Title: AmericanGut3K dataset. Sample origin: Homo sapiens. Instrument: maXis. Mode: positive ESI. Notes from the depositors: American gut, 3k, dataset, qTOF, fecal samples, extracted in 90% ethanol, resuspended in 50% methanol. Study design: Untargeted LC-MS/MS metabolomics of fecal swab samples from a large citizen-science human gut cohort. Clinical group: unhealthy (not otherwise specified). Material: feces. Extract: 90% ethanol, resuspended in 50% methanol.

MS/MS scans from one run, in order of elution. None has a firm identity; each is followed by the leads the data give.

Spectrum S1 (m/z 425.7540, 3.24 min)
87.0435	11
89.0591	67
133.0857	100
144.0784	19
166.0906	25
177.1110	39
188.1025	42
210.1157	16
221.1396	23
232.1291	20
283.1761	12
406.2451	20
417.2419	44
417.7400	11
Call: Small ions: 89.0591 C4H9O2+, 87.0435 C4H7O2+. Often a marker: 89.0591 (polyethylene glycol unit); isomers are possible. No formula scored well. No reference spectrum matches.

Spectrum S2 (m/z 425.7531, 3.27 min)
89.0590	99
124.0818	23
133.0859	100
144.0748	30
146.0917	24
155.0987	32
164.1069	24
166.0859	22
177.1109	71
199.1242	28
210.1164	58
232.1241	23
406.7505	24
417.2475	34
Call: Small ions: 146.0917 C5H12N3O2+, 89.0590 C4H9O2+. Often a marker: 89.0590 (polyethylene glycol unit); isomers are possible. No formula scored well. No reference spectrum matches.

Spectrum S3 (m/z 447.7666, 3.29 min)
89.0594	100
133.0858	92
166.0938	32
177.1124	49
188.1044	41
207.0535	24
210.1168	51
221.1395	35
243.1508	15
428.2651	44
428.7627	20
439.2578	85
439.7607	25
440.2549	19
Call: Small ions: 89.0594 C4H9O2+. Often a marker: 89.0594 (polyethylene glycol unit); isomers are possible. No formula scored well. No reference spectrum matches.

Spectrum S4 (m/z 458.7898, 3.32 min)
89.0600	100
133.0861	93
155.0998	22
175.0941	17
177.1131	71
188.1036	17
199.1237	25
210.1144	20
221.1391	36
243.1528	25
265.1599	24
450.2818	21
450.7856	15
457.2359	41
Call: Small ions: 133.0861 C6H13O3+, 89.0600 C4H9O2+. Often a marker: 133.0861 (polyethylene glycol unit), 89.0600 (polyethylene glycol unit); isomers are possible. No formula scored well. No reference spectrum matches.

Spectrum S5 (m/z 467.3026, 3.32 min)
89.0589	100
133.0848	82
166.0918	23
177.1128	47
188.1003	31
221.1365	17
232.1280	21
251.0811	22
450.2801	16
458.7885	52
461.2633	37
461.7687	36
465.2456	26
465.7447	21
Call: Best ion formula, uncertain: C26H43O7+. A better scan would help confirm this. Much of the strong signal is not assigned to this ion.

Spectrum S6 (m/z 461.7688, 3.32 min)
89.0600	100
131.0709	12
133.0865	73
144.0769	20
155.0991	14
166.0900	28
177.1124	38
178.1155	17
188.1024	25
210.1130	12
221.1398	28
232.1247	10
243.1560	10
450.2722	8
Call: Small ions: 133.0865 C6H13O3+, 131.0709 C6H11O3+, 89.0600 C4H9O2+. Often a marker: 133.0865 (polyethylene glycol unit), 89.0600 (polyethylene glycol unit); isomers are possible. No formula scored well. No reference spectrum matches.

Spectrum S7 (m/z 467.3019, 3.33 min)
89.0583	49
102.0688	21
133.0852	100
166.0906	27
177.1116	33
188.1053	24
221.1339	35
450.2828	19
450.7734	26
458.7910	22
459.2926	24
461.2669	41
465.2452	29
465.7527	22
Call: Best ion formula, uncertain: C26H43O7+. A better scan would help confirm this.

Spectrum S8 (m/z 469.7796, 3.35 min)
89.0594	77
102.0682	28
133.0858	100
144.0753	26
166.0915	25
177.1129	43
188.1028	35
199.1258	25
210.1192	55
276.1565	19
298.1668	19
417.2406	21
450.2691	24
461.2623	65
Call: Small ions: 89.0594 C4H9O2+. Often a marker: 89.0594 (polyethylene glycol unit); isomers are possible. No formula scored well. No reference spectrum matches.

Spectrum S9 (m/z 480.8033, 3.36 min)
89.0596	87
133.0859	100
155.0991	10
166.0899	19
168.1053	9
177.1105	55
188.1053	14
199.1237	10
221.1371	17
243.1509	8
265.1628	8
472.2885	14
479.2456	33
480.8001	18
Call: Small ions: 133.0859 C6H13O3+, 89.0596 C4H9O2+. Often a marker: 133.0859 (polyethylene glycol unit), 89.0596 (polyethylene glycol unit); isomers are possible. No formula scored well. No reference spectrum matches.

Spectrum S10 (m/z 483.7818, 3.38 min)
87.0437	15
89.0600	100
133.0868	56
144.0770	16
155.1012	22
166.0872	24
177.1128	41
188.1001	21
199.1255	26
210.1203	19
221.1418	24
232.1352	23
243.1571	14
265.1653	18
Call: Small ions: 89.0600 C4H9O2+, 87.0437 C4H7O2+. Often a marker: 89.0600 (polyethylene glycol unit); isomers are possible. No formula scored well. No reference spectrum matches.

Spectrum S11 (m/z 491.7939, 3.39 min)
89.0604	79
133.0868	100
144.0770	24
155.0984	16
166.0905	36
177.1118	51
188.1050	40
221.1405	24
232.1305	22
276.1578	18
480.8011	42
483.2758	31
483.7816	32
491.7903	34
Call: Small ions: 89.0604 C4H9O2+. Often a marker: 89.0604 (polyethylene glycol unit); isomers are possible. No formula scored well. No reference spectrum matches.

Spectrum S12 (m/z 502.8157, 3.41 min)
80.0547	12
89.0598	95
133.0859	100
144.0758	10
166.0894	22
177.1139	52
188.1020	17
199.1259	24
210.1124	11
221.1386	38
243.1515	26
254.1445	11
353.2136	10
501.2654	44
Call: Small ions: 144.0758 C5H10N3O2+, 89.0598 C4H9O2+. Often a marker: 89.0598 (polyethylene glycol unit); isomers are possible. No formula scored well. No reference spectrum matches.

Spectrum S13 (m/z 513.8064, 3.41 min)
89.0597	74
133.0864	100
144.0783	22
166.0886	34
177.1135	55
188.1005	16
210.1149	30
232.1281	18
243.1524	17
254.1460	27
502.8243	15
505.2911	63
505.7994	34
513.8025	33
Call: Small ions: 133.0864 C6H13O3+, 89.0597 C4H9O2+. Often a marker: 133.0864 (polyethylene glycol unit), 89.0597 (polyethylene glycol unit); isomers are possible. No formula scored well. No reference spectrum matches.

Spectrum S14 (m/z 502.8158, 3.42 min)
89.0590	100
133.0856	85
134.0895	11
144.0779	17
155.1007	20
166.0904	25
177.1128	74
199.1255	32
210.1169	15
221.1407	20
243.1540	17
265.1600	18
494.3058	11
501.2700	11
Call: Small ions: 89.0590 C4H9O2+. Often a marker: 89.0590 (polyethylene glycol unit); isomers are possible. No formula scored well. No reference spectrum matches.

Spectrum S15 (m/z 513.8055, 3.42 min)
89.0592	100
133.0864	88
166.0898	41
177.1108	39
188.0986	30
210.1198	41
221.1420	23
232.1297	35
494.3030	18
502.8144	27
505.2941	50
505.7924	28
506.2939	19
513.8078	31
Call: Small ions: 133.0864 C6H13O3+, 89.0592 C4H9O2+. Often a marker: 133.0864 (polyethylene glycol unit), 89.0592 (polyethylene glycol unit); isomers are possible. No formula scored well. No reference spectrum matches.

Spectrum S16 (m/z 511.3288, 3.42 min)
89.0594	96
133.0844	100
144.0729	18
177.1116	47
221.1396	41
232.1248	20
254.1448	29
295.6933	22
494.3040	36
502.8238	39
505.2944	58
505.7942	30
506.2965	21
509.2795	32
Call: Best ion formula, uncertain: C28H47O8+. A better scan would help confirm this. Much of the strong signal is not assigned to this ion.

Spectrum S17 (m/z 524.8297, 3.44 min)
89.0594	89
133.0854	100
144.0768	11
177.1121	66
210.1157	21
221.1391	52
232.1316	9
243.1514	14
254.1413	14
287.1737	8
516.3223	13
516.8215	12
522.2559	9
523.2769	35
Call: Small ions: 89.0594 C4H9O2+. Often a marker: 89.0594 (polyethylene glycol unit); isomers are possible. No formula scored well. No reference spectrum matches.

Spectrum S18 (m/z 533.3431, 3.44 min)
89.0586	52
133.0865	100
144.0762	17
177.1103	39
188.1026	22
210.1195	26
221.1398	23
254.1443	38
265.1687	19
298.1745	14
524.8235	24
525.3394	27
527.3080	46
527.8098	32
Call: Small ions: 144.0762 C5H10N3O2+, 133.0865 C6H13O3+, 89.0586 C4H9O2+. Often a marker: 133.0865 (polyethylene glycol unit), 89.0586 (polyethylene glycol unit); isomers are possible. No formula scored well. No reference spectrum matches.

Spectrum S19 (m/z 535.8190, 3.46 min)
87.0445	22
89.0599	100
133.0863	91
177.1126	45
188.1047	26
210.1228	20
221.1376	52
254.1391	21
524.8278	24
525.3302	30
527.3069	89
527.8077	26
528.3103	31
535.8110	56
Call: Small ions: 133.0863 C6H13O3+, 89.0599 C4H9O2+, 87.0445 C4H7O2+. Often a marker: 133.0863 (polyethylene glycol unit), 89.0599 (polyethylene glycol unit); isomers are possible. No formula scored well. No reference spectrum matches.

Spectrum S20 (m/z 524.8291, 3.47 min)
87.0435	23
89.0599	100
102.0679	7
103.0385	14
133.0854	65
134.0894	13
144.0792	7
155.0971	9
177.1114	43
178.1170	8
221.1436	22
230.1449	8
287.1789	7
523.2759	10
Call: Small ions: 103.0385 C4H7O3+, 89.0599 C4H9O2+, 87.0435 C4H7O2+. Often a marker: 89.0599 (polyethylene glycol unit); isomers are possible. No formula scored well. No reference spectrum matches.

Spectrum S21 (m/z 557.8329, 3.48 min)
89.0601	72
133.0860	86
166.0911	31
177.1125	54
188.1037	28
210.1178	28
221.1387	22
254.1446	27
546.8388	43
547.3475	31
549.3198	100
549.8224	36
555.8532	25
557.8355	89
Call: Small ions: 133.0860 C6H13O3+, 89.0601 C4H9O2+. Often a marker: 133.0860 (polyethylene glycol unit), 89.0601 (polyethylene glycol unit); isomers are possible. No formula scored well. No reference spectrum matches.

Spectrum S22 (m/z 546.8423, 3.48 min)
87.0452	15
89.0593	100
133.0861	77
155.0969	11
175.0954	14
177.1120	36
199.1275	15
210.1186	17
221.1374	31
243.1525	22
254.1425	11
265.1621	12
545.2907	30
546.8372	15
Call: Small ions: 133.0861 C6H13O3+, 89.0593 C4H9O2+. Often a marker: 133.0861 (polyethylene glycol unit), 89.0593 (polyethylene glycol unit); isomers are possible. No formula scored well. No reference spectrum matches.

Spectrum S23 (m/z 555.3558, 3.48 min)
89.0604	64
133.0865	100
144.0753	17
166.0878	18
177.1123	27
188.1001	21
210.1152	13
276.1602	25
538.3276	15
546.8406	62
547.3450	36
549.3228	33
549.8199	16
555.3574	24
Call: Best ion formula, uncertain: C30H51O9+. A better scan would help confirm this. Much of the strong signal is not assigned to this ion.

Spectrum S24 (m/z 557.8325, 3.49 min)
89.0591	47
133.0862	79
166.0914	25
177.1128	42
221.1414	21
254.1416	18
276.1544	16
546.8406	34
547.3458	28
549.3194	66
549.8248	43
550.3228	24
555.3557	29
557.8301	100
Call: Small ions: 133.0862 C6H13O3+, 89.0591 C4H9O2+. Often a marker: 133.0862 (polyethylene glycol unit), 89.0591 (polyethylene glycol unit); isomers are possible. No formula scored well. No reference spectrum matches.

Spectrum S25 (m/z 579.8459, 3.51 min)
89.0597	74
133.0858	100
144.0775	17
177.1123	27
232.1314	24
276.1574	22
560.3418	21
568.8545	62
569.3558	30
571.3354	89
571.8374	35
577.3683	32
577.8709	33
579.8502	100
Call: Small ions: 89.0597 C4H9O2+. Often a marker: 89.0597 (polyethylene glycol unit); isomers are possible. No formula scored well. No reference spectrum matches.

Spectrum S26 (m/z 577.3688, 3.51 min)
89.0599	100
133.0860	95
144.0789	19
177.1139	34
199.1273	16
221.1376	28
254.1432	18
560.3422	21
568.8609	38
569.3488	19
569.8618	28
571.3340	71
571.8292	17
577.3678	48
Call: Precursor loses NH3 to 560.3422. Small ions: 133.0860 C6H13O3+, 89.0599 C4H9O2+. Often a marker: 133.0860 (polyethylene glycol unit), 89.0599 (polyethylene glycol unit); isomers are possible. No formula scored well. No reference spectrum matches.

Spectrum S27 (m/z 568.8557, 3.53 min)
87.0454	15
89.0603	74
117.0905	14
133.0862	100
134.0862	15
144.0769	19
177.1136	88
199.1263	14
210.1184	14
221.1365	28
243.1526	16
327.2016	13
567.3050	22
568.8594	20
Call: Small ions: 133.0862 C6H13O3+, 89.0603 C4H9O2+. Often a marker: 133.0862 (polyethylene glycol unit), 89.0603 (polyethylene glycol unit); isomers are possible. No formula scored well. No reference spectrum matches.

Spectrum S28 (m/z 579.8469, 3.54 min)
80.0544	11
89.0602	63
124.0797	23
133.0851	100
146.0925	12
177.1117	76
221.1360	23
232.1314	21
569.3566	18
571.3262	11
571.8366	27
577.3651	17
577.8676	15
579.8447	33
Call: Small ions: 89.0602 C4H9O2+. Often a marker: 89.0602 (polyethylene glycol unit); isomers are possible. No formula scored well. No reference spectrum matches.

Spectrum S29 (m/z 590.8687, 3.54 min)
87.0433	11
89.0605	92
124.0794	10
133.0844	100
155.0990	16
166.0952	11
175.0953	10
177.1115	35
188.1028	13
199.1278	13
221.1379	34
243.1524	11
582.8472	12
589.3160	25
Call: Small ions: 89.0605 C4H9O2+, 87.0433 C4H7O2+. Often a marker: 89.0605 (polyethylene glycol unit); isomers are possible. No formula scored well. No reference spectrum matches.
